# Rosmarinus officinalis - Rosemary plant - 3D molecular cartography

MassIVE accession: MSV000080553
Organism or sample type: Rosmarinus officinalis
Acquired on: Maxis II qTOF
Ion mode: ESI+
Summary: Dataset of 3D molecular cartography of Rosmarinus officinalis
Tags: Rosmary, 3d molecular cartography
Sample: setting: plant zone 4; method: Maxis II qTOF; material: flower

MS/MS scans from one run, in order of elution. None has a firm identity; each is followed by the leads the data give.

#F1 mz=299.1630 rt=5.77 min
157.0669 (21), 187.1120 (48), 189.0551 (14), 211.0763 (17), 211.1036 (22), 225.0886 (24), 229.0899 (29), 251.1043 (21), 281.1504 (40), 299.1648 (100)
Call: Tentative composition C19H23O3+.

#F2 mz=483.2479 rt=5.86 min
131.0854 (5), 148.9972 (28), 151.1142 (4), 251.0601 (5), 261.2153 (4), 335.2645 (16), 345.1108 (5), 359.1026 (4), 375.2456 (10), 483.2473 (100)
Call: Tentative composition C23H41NaO7P+. Another ion of the same compound would help confirm this.

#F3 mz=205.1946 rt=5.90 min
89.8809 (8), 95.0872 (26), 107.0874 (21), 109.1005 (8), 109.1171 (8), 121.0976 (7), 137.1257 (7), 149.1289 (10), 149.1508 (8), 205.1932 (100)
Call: The ion is C15H25+.

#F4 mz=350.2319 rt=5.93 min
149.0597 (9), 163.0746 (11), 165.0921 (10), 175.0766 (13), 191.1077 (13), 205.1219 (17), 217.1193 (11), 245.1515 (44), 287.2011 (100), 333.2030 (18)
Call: Likely Carnosic acid, CC(C)c1cc2c(c(O)c1O)C1(C(=O)O)CCCC(C)(C)C1CC2 (C20H28O4, [M+NH4]+). (p = 0.72).
Fragment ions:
- 149.0597 C9H9O2+
- 163.0746 C10H11O2+
- 165.0921 C10H13O2+
- 191.1077 C12H15O2+
- 205.1219 C13H17O2+
- 245.1515 C16H21O2+
- 287.2011 C19H27O2+
- 333.2030 C20H29O4+
Possible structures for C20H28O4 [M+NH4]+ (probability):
- Carnosic acid, CC(C)c1cc2c(c(O)c1O)C1(C(=O)O)CCCC(C)(C)C1CC2: 72%
- CC(C)c1cc(O)c2c(c1O)CCC1C(C)(C)CCCC21C(=O)O: 7%
- CC(C)c1cc2c(c(O)c1O)C1(OC=O)CCCC(C)(C)C1CC2: 5%
- not listed: 16%

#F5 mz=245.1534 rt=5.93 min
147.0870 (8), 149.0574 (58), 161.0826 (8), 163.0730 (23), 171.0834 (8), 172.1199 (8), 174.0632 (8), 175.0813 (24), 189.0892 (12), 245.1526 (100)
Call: Tentative composition C16H21O2+. A better scan would help confirm this.

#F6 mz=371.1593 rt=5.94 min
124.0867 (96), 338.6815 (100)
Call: Tentative composition C20H28KO4+. Another ion of the same compound would help confirm this.

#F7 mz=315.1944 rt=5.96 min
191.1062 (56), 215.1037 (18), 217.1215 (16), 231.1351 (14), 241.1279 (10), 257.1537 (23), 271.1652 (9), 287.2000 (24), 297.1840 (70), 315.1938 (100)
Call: Ion C20H27O3+, likely [M+H]+ of C20H26O3; structure open. (p = 0.78).
Fragment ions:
- 191.1062 C12H15O2+
- 217.1215 C14H17O2+
- 257.1537 C17H21O2+
- 287.2000 C19H27O2+
- 297.1840 C20H25O2+
- 315.1938 C20H27O3+ precursor

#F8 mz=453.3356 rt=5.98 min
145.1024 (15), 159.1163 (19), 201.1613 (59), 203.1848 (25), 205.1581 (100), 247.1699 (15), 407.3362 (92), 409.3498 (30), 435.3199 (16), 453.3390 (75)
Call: Tentative composition C30H45O3+.

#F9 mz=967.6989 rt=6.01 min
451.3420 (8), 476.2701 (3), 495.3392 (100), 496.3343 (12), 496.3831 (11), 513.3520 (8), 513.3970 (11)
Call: Tentative composition C60H96NaO8+. A better scan would help confirm this. (p = 0.76).
Fragment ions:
- 495.3392 C30H48NaO4+
- 513.3970 C33H53O4+

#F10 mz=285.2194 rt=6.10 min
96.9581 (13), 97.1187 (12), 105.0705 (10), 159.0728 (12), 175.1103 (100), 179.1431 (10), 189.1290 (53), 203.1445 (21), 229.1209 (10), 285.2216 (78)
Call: Tentative composition C20H29O+. A better scan would help confirm this.

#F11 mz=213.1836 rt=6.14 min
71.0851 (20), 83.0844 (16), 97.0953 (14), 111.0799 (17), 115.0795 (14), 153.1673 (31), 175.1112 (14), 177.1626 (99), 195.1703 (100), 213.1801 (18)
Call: The ion is C13H25O2+. A better scan would help confirm this.

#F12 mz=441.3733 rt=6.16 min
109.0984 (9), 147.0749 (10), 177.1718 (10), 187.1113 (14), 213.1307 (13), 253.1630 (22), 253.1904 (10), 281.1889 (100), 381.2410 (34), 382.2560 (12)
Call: Tentative composition C30H49O2+. Much of the strong signal is not assigned to this ion.

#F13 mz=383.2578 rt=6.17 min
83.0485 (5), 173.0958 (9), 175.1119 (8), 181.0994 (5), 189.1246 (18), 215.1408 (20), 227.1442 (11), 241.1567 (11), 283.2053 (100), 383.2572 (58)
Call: Tentative composition C25H35O3+. (p = 0.82).
Fragment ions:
- 83.0485 C5H7O+
- 173.0958 C12H13O+
- 175.1119 C12H15O+
- 181.0994 C14H13+
- 215.1408 C15H19O+
- 227.1442 C16H19O+
- 241.1567 C17H21O+
- 283.2053 C20H27O+
- 383.2572 C25H35O3+ precursor

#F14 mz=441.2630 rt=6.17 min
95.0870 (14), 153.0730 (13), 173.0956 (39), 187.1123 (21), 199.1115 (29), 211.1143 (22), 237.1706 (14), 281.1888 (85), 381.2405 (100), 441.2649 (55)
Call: Tentative composition C27H37O5+. (p = 0.80).
Fragment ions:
- 173.0956 C12H13O+
- 187.1123 C13H15O+
- 199.1115 C14H15O+
- 237.1706 C11H25O5+
- 281.1888 C20H25O+
- 381.2405 C25H33O3+
- 441.2649 C27H37O5+ precursor

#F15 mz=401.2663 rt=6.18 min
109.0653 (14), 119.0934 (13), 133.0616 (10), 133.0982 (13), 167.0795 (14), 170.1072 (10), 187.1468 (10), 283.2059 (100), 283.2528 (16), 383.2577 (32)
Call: Ion C25H37O4+, likely [M+H]+ of C25H36O4; structure open. Likely class: Prenol lipids. A better scan would help confirm this. (p = 0.84).
Fragment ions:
- 109.0653 C7H9O+
- 187.1468 C14H19+
- 283.2059 C20H27O+
- 383.2577 C25H35O3+

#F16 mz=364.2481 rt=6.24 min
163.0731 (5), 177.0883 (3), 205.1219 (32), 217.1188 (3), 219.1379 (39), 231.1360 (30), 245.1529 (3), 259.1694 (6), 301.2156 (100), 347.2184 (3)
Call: [M+NH4]+ of C21H30O4; a weak lead is COc1c(C(C)C)cc2c(c1O)C1(C(=O)O)CCCC(C)(C)C1CC2 or something close to it. (p = 0.68).
Fragment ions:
- 205.1219 C13H17O2+
- 219.1379 C14H19O2+
- 231.1360 C15H19O2+
- 259.1694 C17H23O2+
- 301.2156 C20H29O2+
Possible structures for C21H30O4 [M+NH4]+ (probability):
- COC(=O)C12CCCC(C)(C)C1CCc1cc(C(C)C)c(O)c(O)c12: 23%
- COc1c(C(C)C)cc2c(c1O)C1(C(=O)O)CCCC(C)(C)C1CC2: 16%
- COc1c(O)c(C(C)C)cc2c1C1(C(=O)O)CCCC(C)(C)C1CC2: 13%
- 12-Hydroxy-11-methoxy-8,11,13-abietatrien-20-oic acid, CCCc1cc2c(c(OC)c1O)C1(C(=O)O)CCCC(C)(C)C1CC2: 10%
- CC(C)c1cc2c(c(O)c1O)C1(C(=O)O)CCCC(C)(C)C1(C)CC2: 8%
- not listed: 30%

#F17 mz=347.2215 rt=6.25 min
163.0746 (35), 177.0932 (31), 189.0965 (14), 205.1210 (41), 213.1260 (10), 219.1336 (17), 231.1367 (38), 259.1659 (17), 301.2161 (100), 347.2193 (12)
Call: [M+H]+ of C21H30O4; a weak lead is COc1c(C(C)C)cc2c(c1O)C1(C(=O)O)CCCC(C)(C)C1CC2 or something close to it. Likely class: Prenol lipids. (p = 0.69).
Fragment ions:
- 163.0746 C10H11O2+
- 205.1210 C13H17O2+
- 213.1260 C15H17O+
- 231.1367 C15H19O2+
- 301.2161 C20H29O2+
- 347.2193 C21H31O4+ precursor
Possible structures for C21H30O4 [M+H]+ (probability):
- COc1c(C(C)C)cc2c(c1O)C1(C(=O)O)CCCC(C)(C)C1CC2: 20%
- COc1c(O)c(C(C)C)cc2c1C1(C(=O)O)CCCC(C)(C)C1CC2: 15%
- COC(=O)C12CCCC(C)(C)C1CCc1cc(C(C)C)c(O)c(O)c12: 13%
- 12-Hydroxy-11-methoxy-8,11,13-abietatrien-20-oic acid, CCCc1cc2c(c(OC)c1O)C1(C(=O)O)CCCC(C)(C)C1CC2: 9%
- CC(C)c1cc2c(c(O)c1O)C1(C(=O)O)CCCC(C)(C)C1(C)CC2: 4%
- not listed: 39%

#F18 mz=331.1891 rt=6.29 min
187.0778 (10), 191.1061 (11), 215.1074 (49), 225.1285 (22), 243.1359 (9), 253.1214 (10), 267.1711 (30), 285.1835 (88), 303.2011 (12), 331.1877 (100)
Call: [M+H]+ of C20H26O4; a weak lead is Carnosol, CC(C)c1cc2c(c(O)c1O)C13CCCC(C)(C)C1CC2OC3=O or something close to it. Likely class: Prenol lipids. (p = 0.57).
Fragment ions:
- 191.1061 C12H15O2+
- 215.1074 C14H15O2+
- 225.1285 C16H17O+
- 243.1359 C16H19O2+
- 253.1214 C17H17O2+
- 285.1835 C19H25O2+
- 331.1877 C20H27O4+ precursor
Possible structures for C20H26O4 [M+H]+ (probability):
- Carnosol, CC(C)c1cc2c(c(O)c1O)C13CCCC(C)(C)C1CC2OC3=O: 25%
- CC(C)c1cc(O)c2c(c1O)C1CC3C(C)(C)CCCC23C(=O)O1: 6%
- CC(C)c1cc2c(c(O)c1O)C1C3CCC(C)(C)C1CC2OC3=O: 5%
- CC(C)c1cc2c(c(O)c1O)C1(C(=O)O)CCCC3(C)CC31CC2: 4%
- not listed: 60%

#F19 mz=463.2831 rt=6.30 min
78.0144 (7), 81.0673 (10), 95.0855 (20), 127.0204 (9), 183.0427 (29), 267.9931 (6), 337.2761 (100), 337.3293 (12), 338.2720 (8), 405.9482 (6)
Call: Tentative composition C23H44O7P+. A better scan would help confirm this.

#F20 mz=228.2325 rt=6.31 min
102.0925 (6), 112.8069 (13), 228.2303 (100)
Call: The ion is C14H30NO+. A better scan would help confirm this.

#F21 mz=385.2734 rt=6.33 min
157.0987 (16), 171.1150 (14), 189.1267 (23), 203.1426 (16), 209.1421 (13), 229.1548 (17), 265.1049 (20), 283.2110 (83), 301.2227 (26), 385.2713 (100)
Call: Tentative composition C25H37O3+. A better scan would help confirm this. Much of the strong signal is not assigned to this ion.

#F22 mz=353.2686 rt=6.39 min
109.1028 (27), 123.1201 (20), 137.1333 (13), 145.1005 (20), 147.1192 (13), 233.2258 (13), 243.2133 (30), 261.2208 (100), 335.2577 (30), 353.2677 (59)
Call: A weak lead: MG 18:3, C21H36O4, [M+H]+. (p = 0.56).
Fragment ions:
- 137.1333 C10H17+
- 145.1005 C11H13+
- 233.2258 C17H29+
- 261.2208 C18H29O+
- 335.2577 C21H35O3+
- 353.2677 C21H37O4+ precursor

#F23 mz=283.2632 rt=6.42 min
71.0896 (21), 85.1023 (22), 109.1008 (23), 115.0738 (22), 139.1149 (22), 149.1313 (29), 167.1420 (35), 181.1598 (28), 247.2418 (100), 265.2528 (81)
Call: Ion C18H35O2+, likely [M+H]+ of C18H34O2; structure open. Likely class: Fatty Acyls. (p = 0.80).
Fragment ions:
- 85.1023 C6H13+
- 109.1008 C8H13+
- 115.0738 C6H11O2+
- 149.1313 C11H17+
- 167.1420 C11H19O+
- 181.1598 C12H21O+
- 247.2418 C18H31+
- 265.2528 C18H33O+

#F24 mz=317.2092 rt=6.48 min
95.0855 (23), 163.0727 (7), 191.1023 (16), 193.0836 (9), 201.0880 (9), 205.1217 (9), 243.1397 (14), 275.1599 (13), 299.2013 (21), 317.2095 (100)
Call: Tentative composition C20H29O3+. (p = 0.76).
Fragment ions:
- 95.0855 C7H11+
- 205.1217 C13H17O2+
- 243.1397 C16H19O2+
- 299.2013 C20H27O2+
- 317.2095 C20H29O3+ precursor

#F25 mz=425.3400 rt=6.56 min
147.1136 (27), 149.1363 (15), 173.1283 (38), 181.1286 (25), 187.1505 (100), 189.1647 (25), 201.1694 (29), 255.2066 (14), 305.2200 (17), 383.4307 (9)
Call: Tentative composition C29H45O2+. May be an in-source fragment. Much of the strong signal is not assigned to this ion.

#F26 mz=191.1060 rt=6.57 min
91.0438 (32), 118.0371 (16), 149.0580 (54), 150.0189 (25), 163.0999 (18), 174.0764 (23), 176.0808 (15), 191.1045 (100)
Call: The ion is C12H15O2+. A better scan would help confirm this.

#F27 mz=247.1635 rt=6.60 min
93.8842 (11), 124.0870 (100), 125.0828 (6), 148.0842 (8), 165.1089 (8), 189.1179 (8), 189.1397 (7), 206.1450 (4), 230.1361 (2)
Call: Tentative composition C12H19N6+. (p = 0.85).
Fragment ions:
- 124.0870 C6H10N3+
- 125.0828 C5H9N4+

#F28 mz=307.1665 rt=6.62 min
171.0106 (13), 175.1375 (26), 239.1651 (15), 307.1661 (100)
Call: The ion is C19H24NaO2+. Another ion of the same compound would help confirm this.

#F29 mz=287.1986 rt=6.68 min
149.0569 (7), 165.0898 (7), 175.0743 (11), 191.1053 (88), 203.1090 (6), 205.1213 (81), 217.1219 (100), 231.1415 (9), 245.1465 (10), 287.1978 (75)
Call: Ion C19H27O2+, likely [M+H]+ of C19H26O2; structure open. Likely class: Prenol lipids. (p = 0.70).
Fragment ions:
- 165.0898 C10H13O2+
- 175.0743 C11H11O2+
- 191.1053 C12H15O2+
- 205.1213 C13H17O2+
- 217.1219 C14H17O2+
- 287.1978 C19H27O2+ precursor

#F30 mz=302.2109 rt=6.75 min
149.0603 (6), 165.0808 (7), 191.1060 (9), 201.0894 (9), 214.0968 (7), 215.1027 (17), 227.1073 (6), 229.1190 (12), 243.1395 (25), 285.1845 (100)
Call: Tentative composition C19H28NO2+. (p = 0.65).
Fragment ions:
- 149.0603 C9H9O2+
- 191.1060 C12H15O2+
- 201.0894 C13H13O2+
- 243.1395 C16H19O2+
- 285.1845 C19H25O2+
